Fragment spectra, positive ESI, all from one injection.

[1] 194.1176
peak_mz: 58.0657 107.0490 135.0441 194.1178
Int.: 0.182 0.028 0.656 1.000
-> [M]+ of C11H16NO2; best candidate, uncertain: (4-carboxyphenyl)methyl-trimethylazanium, C[N+](C)(C)Cc1ccc(C(=O)O)cc1. Confidence 0.58. Retention time: 1.1 min.
Peaks: 194.1178: C11H16NO2+ precursor | 135.0441: C8H7O2+ (loss of C3H9N) | 107.0490: C7H7O+ (loss of C4H9NO) | 58.0657: C3H8N+ (loss of C8H8O2)
Candidates for C11H16NO2 [M]+, with the chance of each: (4-carboxyphenyl)methyl-trimethylazanium, C[N+](C)(C)Cc1ccc(C(=O)O)cc1 0.58 | (3-carboxyphenyl)methyl-trimethylazanium, C[N+](C)(C)Cc1cccc(C(=O)O)c1 0.06 | none of these 0.36

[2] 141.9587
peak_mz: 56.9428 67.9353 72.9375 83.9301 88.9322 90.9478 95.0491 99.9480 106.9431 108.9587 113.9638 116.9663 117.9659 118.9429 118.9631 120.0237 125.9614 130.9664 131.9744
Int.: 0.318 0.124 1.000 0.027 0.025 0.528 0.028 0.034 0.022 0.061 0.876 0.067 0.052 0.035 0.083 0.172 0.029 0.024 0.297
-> Likely inorganic or metal-containing ion. Confidence 0.80. Retention time: 1.2 min.

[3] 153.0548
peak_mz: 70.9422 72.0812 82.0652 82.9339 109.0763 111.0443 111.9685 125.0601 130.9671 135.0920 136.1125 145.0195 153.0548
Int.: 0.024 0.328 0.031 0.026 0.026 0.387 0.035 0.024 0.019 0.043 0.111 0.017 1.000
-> [M+H]+ of C8H8O3; best candidate, uncertain: 3',4'-Dihydroxyacetophenone, CC(=O)c1ccc(O)c(O)c1. Retention time: 1.2 min.

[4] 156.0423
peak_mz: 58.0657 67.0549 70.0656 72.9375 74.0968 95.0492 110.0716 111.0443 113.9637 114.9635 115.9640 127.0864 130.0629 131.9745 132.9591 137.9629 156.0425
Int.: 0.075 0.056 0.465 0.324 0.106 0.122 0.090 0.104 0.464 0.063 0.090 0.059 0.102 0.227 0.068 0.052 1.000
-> Precursor loses H3PO4 to 58.0657. Low-mass fragments fit 111.0443 C6H7O2+, 95.0492 C6H7O+, 58.0657 C3H8N+. Retention time: 1.2 min.

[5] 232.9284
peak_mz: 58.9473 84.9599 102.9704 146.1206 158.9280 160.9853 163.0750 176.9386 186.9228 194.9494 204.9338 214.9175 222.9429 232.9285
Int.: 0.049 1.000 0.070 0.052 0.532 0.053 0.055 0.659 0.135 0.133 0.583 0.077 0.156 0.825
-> Likely inorganic or metal-containing ion. Confidence 0.80. Retention time: 1.3 min.

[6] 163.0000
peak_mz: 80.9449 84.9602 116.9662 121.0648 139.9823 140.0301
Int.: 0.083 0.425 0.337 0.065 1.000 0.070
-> Likely inorganic or metal-containing ion. Confidence 0.80. Retention time: 1.3 min.

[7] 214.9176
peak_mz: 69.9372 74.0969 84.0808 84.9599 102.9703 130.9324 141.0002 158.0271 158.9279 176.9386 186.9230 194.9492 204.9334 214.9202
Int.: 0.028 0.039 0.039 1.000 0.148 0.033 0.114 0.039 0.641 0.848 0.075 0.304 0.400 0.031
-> Likely inorganic or metal-containing ion. Confidence 0.80. Retention time: 1.3 min.

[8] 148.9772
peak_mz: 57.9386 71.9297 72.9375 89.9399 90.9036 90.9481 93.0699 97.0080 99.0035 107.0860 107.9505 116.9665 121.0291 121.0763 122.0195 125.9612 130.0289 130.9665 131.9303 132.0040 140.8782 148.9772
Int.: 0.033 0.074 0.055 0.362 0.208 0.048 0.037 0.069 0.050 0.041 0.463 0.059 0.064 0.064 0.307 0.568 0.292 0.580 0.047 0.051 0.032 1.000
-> Likely inorganic or metal-containing ion. Confidence 0.80. Retention time: 1.4 min.

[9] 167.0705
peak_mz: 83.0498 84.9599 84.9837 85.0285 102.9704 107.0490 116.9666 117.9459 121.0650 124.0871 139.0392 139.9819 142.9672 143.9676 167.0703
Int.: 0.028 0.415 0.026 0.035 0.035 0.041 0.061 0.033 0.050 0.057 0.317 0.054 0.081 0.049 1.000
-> Best ion formula, uncertain: C9H11O3+. Retention time: 1.5 min.

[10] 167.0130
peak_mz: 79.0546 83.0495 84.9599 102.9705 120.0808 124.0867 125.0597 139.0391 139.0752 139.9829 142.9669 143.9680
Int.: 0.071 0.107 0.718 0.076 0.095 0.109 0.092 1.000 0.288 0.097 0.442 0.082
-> Likely inorganic or metal-containing ion. A better scan would help confirm this. Confidence 0.78. Retention time: 1.5 min.

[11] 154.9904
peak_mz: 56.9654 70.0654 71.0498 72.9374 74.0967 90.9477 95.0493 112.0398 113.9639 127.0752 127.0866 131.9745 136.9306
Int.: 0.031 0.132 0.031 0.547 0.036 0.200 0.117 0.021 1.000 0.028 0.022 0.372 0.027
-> Likely inorganic or metal-containing ion. Confidence 0.80. Retention time: 1.5 min.

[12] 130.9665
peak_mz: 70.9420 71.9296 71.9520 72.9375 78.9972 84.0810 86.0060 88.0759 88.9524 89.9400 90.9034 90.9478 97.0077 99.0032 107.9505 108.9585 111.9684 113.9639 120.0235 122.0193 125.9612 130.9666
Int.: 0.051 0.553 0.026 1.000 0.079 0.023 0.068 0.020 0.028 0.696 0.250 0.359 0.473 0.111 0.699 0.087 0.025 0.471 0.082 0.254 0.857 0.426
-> Likely iron adduct ion: FeC2H5NO2+. Confidence 0.97. Retention time: 1.6 min.

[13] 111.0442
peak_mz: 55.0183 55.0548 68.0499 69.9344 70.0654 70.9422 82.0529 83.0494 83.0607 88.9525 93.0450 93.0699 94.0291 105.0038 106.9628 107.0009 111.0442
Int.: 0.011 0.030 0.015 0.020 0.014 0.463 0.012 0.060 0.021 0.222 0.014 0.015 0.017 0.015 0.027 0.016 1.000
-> Ion C6H7O2+, likely [M+H]+ of C6H6O2; structure open. Retention time: 1.6 min.

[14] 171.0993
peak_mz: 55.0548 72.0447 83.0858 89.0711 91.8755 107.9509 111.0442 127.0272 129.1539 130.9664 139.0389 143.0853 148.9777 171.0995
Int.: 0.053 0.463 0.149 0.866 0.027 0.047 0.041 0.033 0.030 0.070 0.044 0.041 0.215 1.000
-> Best ion formula, uncertain: C7H16NaO3+. Another ion of the same compound would help confirm this. Retention time: 1.6 min.

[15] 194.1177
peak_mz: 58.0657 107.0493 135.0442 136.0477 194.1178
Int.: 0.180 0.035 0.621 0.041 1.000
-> [M]+ of C11H16NO2; best candidate, uncertain: (4-carboxyphenyl)methyl-trimethylazanium, C[N+](C)(C)Cc1ccc(C(=O)O)cc1. Confidence 0.58. Retention time: 1.6 min.
Peaks: 194.1178: C11H16NO2+ precursor | 135.0442: C8H7O2+ (loss of C3H9N) | 107.0493: C7H7O+ (loss of C4H9NO) | 58.0657: C3H8N+ (loss of C8H8O2)
Candidates for C11H16NO2 [M]+, with the chance of each: (4-carboxyphenyl)methyl-trimethylazanium, C[N+](C)(C)Cc1ccc(C(=O)O)cc1 0.58 | (3-carboxyphenyl)methyl-trimethylazanium, C[N+](C)(C)Cc1cccc(C(=O)O)c1 0.06 | none of these 0.36

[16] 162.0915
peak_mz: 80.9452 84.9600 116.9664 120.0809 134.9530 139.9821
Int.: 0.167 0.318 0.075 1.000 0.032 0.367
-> Best ion formula, uncertain: C10H12NO+. Confidence 0.66. Retention time: 1.7 min.
Peaks: 120.0809: C8H10N+ (loss of C2H2O)

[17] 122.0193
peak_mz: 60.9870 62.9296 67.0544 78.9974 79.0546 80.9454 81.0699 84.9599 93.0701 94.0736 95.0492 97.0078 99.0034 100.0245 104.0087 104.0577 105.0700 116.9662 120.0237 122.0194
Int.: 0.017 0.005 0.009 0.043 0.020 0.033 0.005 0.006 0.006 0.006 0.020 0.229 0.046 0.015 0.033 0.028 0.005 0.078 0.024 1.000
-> Precursor loses H2O to 104.0087. Retention time: 1.8 min.

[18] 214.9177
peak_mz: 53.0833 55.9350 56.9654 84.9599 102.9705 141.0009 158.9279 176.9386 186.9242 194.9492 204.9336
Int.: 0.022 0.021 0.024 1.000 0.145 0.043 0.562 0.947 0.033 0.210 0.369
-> Likely inorganic or metal-containing ion. Confidence 0.80. Retention time: 1.8 min.

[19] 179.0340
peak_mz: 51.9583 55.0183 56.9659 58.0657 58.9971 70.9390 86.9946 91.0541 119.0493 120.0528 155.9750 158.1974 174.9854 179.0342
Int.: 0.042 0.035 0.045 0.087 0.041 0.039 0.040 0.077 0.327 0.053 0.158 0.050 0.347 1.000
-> Best ion formula, uncertain: C9H7O4+. Retention time: 1.8 min.

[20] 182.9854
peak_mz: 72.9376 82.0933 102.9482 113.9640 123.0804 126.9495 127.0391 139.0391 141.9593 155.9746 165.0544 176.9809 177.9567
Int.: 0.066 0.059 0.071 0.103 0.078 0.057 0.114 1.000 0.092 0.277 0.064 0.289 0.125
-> Likely inorganic or metal-containing ion. A better scan would help confirm this. Confidence 0.78. Retention time: 1.9 min.

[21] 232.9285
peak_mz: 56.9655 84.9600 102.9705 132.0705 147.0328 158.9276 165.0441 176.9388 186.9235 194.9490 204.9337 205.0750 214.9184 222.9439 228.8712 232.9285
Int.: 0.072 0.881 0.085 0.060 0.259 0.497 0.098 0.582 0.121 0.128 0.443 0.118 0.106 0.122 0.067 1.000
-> Likely inorganic or metal-containing ion. Confidence 0.80. Retention time: 1.9 min.

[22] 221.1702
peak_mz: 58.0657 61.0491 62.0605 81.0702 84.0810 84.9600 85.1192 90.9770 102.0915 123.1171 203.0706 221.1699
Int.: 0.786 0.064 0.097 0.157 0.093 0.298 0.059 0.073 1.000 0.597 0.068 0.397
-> Low-mass fragments fit 102.0915 C5H12NO+, 62.0605 C2H8NO+, 58.0657 C3H8N+. Retention time: 1.9 min.

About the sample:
Organism: Homo sapiens
Instrument: Q Exactive
Extract: 80% methanol
Time: 12:00 h
Material: saliva
Title: SEED - Saliva Dataset
